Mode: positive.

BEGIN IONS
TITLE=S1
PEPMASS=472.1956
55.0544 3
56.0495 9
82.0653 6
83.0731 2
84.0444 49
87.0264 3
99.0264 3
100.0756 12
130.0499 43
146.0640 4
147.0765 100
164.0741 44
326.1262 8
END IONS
Small ions: 147.0765 C5H11N2O3+, 130.0499 C5H8NO3+, 100.0756 C5H10NO+, 84.0444 C4H6NO+, 82.0653 C5H8N+, 56.0495 C3H6N+. Possible markers: 84.0444 (glutamate or glutamine fragment). Formula: undetermined. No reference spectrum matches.

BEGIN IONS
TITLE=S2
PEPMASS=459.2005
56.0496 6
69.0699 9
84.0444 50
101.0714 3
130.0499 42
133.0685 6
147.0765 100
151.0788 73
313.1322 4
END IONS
Tentative composition C25H31O8+. The call may need more than this one scan. Some main peaks are unassigned, so the spectrum may be mixed.

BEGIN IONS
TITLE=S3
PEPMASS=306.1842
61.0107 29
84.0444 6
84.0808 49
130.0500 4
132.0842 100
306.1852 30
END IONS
Candidate ion formulas, none certain: C13H28N3O3S+ (score 0.83, explains 93%). If right, neutral C13H27N3O3S, [M+H]+. Under C13H28N3O3S+: peaks explained: 132.0842 C6H14NS+, 84.0808 C5H10N+, 84.0444 C4H6NO+, 61.0107 C2H5S+. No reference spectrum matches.

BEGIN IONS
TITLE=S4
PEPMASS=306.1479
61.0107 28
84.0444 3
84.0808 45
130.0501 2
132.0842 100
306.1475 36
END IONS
Candidate ion formulas, none certain: C12H24N3O4S+ (score 0.82, explains 100%). If right, neutral C12H23N3O4S, [M+H]+. Under C12H24N3O4S+: main product ions: 132.0842 C6H14NS+, 84.0808 C5H10N+, 61.0107 C2H5S+. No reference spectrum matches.

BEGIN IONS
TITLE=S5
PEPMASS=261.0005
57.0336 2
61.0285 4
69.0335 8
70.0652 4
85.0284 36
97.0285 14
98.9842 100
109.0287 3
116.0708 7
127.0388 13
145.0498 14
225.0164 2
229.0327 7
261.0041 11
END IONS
Candidate ion formulas, none certain: C5H10O10P+ (score 0.55, explains 62%); C10H6NaO7+ (score 0.39, explains 61%). If right, neutral C5H9O10P, [M+H]+. Under C5H10O10P+: peaks explained: 98.9842 H4O4P+, 97.0285 C5H5O2+, 85.0284 C4H5O2+, 69.0335 C4H5O+. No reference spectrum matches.

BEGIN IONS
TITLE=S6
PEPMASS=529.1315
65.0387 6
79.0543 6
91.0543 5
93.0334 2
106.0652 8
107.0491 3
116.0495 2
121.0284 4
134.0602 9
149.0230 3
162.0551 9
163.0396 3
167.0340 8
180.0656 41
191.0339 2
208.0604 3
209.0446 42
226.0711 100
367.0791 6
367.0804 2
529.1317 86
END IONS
Small ions: 106.0652 C7H8N+, 91.0543 C7H7+, 79.0543 C6H7+, 65.0387 C5H5+. Formula: undetermined. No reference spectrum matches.

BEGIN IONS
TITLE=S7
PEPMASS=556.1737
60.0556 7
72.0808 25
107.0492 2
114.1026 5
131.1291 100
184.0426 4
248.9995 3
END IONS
Small ions: 131.1291 C5H15N4+, 114.1026 C5H12N3+, 72.0808 C4H10N+. Candidate ion formulas, none certain: C19H34N5O10S2+ (score 0.41, explains 100%). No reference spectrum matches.

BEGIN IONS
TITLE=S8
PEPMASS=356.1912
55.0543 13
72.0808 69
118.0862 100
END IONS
Small ions: 118.0862 C5H12NO2+, 72.0808 C4H10N+, 55.0543 C4H7+. Candidate ion formulas, none certain: C14H30NO9+ (score 0.88, explains 100%). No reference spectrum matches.

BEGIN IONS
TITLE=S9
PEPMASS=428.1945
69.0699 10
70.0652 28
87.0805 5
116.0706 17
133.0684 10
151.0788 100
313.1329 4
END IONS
Small ions: 116.0706 C5H10NO2+, 70.0652 C4H8N+, 69.0699 C5H9+. Possible markers: 70.0652 (proline immonium). Candidate ion formulas, none certain: C17H34NO9S+ (score 0.38, explains 93%). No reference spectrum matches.

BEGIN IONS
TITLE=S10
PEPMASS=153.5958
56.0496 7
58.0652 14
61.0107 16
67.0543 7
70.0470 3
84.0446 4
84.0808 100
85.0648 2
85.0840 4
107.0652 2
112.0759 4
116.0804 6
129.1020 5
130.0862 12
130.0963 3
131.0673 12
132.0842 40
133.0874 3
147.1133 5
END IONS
Formula: undetermined. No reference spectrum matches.

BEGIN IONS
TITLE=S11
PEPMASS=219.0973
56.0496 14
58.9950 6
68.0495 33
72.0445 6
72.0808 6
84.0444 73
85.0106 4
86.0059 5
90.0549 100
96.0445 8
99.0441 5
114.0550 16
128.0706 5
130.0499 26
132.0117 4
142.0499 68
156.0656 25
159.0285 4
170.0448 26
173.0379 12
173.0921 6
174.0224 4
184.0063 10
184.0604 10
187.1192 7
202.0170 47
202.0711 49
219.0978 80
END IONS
[M+H]+ of C8H14N2O5, probably gamma-glutamyl-beta-alanine, NC(CCC(=O)NCCC(=O)O)C(=O)O. Likely class: Carboxylic acids and derivatives. (p = 0.72).
Structure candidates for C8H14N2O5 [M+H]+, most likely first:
gamma-glutamyl-beta-alanine, NC(CCC(=O)NCCC(=O)O)C(=O)O, p=0.72
CC(NC(=O)CCC(N)C(=O)O)C(=O)O, p=0.04
not listed, p=0.24
Assigned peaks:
56.0496 = C3H6N+
68.0495 = C4H6N+
72.0445 = C3H6NO+
72.0808 = C4H10N+
84.0444 = C4H6NO+
90.0549 = C3H8NO2+
96.0445 = C5H6NO+
99.0441 = C5H7O2+
114.0550 = C5H8NO2+
128.0706 = C6H10NO2+ loss of C2H5NO3
130.0499 = C5H8NO3+ loss of C3H7NO2
142.0499 = C6H8NO3+ loss of C2H7NO2
156.0656 = C7H10NO3+ loss of CH5NO2
159.0285 = C6H7O5+ loss of C2H8N2
170.0448 = C7H8NO4+ loss of CH7NO
173.0921 = C7H13N2O3+ loss of CH2O2
184.0604 = C8H10NO4+ loss of H2O + NH3
202.0711 = C8H12NO5+ loss of NH3
219.0978 = precursor

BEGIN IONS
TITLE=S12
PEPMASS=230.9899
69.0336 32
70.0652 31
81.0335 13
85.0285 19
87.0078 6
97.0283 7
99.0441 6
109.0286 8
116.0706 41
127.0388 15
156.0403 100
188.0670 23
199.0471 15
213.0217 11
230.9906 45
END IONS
Small ions: 87.0078 C3H3O3+. Formula: undetermined. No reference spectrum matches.

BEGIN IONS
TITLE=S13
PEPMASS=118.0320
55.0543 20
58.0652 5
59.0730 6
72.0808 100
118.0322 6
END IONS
Ion formula C4H8NOS+; adduct and structure open. Another ion of the same compound would help confirm this. Some main peaks are unassigned, so the spectrum may be mixed.

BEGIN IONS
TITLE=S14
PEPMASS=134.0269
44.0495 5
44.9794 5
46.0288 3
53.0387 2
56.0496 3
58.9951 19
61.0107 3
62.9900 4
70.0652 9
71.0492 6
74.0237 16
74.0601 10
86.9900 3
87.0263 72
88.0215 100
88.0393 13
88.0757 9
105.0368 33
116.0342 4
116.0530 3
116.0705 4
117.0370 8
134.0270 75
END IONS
[M+H]+ of C4H7NO2S, probably Thiazolidine-4-carboxylic acid, O=C(O)C1CSCN1. (p = 0.84).
Structure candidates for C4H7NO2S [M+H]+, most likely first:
Thiazolidine-4-carboxylic acid, O=C(O)C1CSCN1, p=0.84
2-amino-4-sulfanylidenebutanoic acid, NC(CC=S)C(=O)O, p=0.04
not listed, p=0.12
Assigned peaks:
44.0495 = C2H6N+ loss of C2H2O2S
44.9794 = CHS+ loss of C3H7NO2
58.9951 = C2H3S+ loss of C2H5NO2
70.0652 = C4H8N+ loss of O2S
71.0492 = C4H7O+ loss of HNOS
74.0237 = C2H4NO2+ loss of C2H4S
74.0601 = C3H8NO+ loss of COS
88.0215 = C3H6NS+ loss of CH2O2
88.0393 = C3H6NO2+ loss of CH2S
134.0270 = precursor

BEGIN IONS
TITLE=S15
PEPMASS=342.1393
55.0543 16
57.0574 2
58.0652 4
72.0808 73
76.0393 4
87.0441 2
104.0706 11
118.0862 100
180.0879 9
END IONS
Small ions: 118.0862 C5H12NO2+, 104.0706 C4H10NO2+, 72.0808 C4H10N+, 55.0543 C4H7+. Candidate ion formulas, none certain: C12H24NO10+ (score 0.85, explains 89%). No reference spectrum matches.
